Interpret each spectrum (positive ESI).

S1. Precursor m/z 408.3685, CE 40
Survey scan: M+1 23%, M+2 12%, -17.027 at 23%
51.011 (20), 57.071 (55, C4H9+), 59.050 (22, C3H7O+), 71.087 (32, C5H11+), 82.973 (22), 85.102 (24, C6H13+), 89.061 (78), 195.123 (100, C8H19O5+), 301.806 (25), 358.362 (21)
ID: Ion formula probably C22H50NO5+. Confidence 0.82. Retention time: 2.3 min.

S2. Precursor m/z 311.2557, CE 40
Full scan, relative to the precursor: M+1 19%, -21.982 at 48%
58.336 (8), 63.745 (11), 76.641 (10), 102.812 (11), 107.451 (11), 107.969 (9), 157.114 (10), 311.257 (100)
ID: The ion is C17H36NaO3+. Another ion of the same compound would help confirm this. Retention time: 2.3 min.

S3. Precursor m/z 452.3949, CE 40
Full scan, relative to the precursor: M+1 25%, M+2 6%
57.071 (56, C4H9+), 57.951 (14), 62.884 (14), 71.087 (41, C5H11+), 85.102 (38, C6H13+), 88.114 (15), 89.061 (100), 133.086 (37), 176.892 (14), 186.797 (18), 231.114 (17), 239.150 (57, C10H23O6+), 243.232 (16), 301.799 (25)
ID: Tentatively CCCCCCCCCCCCCCOCCOCCOCCOCCOCCO or a related isomer (C24H50O6, [M+NH4]+). Likely class: Organooxygen compounds. Confidence 0.52. Retention time: 2.3 min.
Possible structures for C24H50O6 [M+NH4]+ (probability): CCCCCCCCCCCCCCOCCOCCOCCOCCOCCO 38%; none of these 62%

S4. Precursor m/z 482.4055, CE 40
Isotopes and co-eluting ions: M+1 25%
57.071 (25, C4H9+), 57.994 (5), 71.086 (13, C5H11+), 85.102 (6, C6H13+), 89.061 (100), 102.129 (11), 133.086 (46), 177.113 (18), 192.801 (6), 233.783 (7), 283.176 (53, C12H27O7+ loss of C13H29N), 301.769 (11), 301.809 (16), 465.378 (17)
ID: Ion C25H56NO7+, likely [M+NH4]+ of C25H52O7; structure open. Likely class: Organooxygen compounds. Confidence 0.89. Retention time: 2.4 min.
Possible structures for C25H52O7 [M+NH4]+ (probability): CCCCCCCCCCCCCOCCOCCOCCOCCOCCOCCO 28%; CCCCCCCCCCCC(C)OCCOCCOCCOCCOCCOCCO (in silico) 6%; none of these 66%

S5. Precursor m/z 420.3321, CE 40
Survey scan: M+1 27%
57.071 (35, C4H9+), 73.030 (7, C3H5O2+), 171.138 (100, C10H19O2+), 301.778 (12), 416.805 (4)
ID: [M+NH4]+ of C22H42O6, probably Triethylene glycol bis(2-ethylhexanoate), CCCCC(CC)C(=O)OCCOCCOCCOC(=O)C(CC)CCCC. Confidence 0.85. Retention time: 2.4 min.
Possible structures for C22H42O6 [M+NH4]+ (probability): Triethylene glycol bis(2-ethylhexanoate), CCCCC(CC)C(=O)OCCOCCOCCOC(=O)C(CC)CCCC 85%; none of these 15%

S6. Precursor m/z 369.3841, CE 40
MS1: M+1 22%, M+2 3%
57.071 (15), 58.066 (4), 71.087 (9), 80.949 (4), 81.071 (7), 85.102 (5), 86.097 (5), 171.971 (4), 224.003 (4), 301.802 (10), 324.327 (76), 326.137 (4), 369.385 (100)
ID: The ion is C23H49N2O+. A better scan would help confirm this. Retention time: 2.4 min.

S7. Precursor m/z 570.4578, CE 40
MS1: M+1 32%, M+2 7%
57.071 (26, C4H9+), 71.087 (22, C5H11+), 73.066 (6, C4H9O+), 85.102 (13, C6H13+), 89.061 (100, C4H9O2+), 133.086 (59, C6H13O3+), 177.113 (25, C8H17O4+), 180.953 (5), 181.992 (6), 221.139 (9, C10H21O5+), 301.786 (22), 308.058 (6), 371.226 (26), 553.426 (12)
ID: Tentatively CCCCCCCCCCCCCOCCOCCOCCOCCOCCOCCOCCOCCO or a related isomer (C29H60O9, [M+NH4]+). Likely class: Organooxygen compounds. Confidence 0.53. Retention time: 2.4 min.
Possible structures for C29H60O9 [M+NH4]+ (probability): CCCCCCCCCCCCCOCCOCCOCCOCCOCCOCCOCCOCCO 33%; CC(C)CCCCCCCCCCOCCOCCOCCOCCOCCOCCOCCOCCO 5%; CCCCCCCCCCCC(C)OCCOCCOCCOCCOCCOCCOCCOCCO 4%; none of these 58%

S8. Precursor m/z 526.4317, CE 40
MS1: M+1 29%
57.071 (37, C4H9+), 69.071 (5, C5H9+), 71.087 (25, C5H11+), 85.102 (14, C6H13+), 87.045 (5, C4H7O2+), 89.061 (100), 102.129 (6), 133.086 (44), 177.113 (17), 271.263 (7), 301.809 (7), 315.292 (5), 327.202 (24), 509.409 (17, C27H57O8+ loss of NH3)
ID: Tentatively CCCCCCCCCCCCCOCCOCCOCCOCCOCCOCCOCCO or a related isomer (C27H56O8, [M+NH4]+). Confidence 0.69. Retention time: 2.4 min.
Possible structures for C27H56O8 [M+NH4]+ (probability): CCCCCCCCCCCCCOCCOCCOCCOCCOCCOCCOCCO 69%; CC(C)CCCCCCCCCCOCCOCCOCCOCCOCCOCCOCCO 4%; none of these 27%

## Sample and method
Instrument: Thermo Q Exactive HF hybrid Orbitrap
Study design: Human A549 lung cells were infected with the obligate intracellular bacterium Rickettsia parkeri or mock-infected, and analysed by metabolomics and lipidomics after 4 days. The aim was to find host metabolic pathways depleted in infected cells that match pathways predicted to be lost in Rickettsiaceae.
Run type: blank
Project: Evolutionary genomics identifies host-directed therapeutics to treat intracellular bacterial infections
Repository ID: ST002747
